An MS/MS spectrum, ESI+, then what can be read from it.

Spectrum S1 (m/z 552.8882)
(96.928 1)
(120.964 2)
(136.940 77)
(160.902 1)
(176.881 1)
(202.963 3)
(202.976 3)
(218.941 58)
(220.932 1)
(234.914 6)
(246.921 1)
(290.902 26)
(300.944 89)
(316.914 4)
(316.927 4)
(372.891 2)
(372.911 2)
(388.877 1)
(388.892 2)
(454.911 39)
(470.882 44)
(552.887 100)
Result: Likely inorganic or metal-containing ion. RT = 0.4 min

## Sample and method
Species: Homo sapiens
Treatment: rest
Material: plasma
Method: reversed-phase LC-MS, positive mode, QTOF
Clinical group: healthy control
Dataset: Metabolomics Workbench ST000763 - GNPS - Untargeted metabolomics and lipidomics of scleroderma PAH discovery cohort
